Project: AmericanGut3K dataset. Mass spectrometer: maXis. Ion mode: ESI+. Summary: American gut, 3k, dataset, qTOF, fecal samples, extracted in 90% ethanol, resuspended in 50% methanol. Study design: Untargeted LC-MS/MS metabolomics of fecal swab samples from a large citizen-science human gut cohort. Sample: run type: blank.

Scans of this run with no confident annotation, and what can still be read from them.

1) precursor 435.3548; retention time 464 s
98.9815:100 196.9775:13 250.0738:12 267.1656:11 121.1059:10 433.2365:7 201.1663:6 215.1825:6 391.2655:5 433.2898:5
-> Ion formula probably C24H48N2NaO3+. This scan alone may not settle the call. Much of the strong signal is not assigned to this ion.

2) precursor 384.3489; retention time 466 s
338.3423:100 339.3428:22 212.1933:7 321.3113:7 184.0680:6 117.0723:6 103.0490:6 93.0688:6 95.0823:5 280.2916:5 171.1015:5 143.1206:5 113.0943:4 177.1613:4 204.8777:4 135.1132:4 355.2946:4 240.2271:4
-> Ion formula probably C23H46NO3+.
Assigned peaks: 93.0688 = C7H9+; 171.1015 = C9H15O3+; 338.3423 = C22H44NO+ (loss of CH2O2)

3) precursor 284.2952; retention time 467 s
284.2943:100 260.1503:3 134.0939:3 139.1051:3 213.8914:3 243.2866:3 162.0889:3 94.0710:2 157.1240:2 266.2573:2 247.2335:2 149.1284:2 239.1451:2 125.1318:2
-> Ion formula probably C18H38NO+.

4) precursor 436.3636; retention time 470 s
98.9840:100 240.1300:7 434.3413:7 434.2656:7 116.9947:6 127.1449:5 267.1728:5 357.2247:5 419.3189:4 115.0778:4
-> Ion formula probably C24H52O4P+. The selected precursor is its M+1 isotope peak.

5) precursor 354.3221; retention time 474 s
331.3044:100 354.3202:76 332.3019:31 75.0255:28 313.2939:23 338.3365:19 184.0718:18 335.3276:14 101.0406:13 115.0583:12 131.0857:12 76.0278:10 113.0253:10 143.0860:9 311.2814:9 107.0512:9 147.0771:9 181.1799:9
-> By mass alone: 143.0860 C11H11+, 131.0857 C10H11+.

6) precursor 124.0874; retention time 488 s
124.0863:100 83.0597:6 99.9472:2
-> Composition C6H10N3+; not identified further. This scan alone may not settle the call.
Assigned peaks: 83.0597 = C4H7N2+ (loss of C2H3N); 124.0863 = precursor

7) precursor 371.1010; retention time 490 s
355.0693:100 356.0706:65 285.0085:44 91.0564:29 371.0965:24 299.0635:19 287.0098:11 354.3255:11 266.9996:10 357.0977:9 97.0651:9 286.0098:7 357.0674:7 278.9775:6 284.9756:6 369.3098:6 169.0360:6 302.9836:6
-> Reads as siloxane background ion.

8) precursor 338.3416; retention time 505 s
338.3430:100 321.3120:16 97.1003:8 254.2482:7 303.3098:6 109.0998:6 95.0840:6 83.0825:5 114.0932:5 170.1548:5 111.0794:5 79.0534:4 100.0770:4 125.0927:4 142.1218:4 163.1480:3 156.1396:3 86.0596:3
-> Composition C22H44NO+; not identified further. This scan alone may not settle the call.
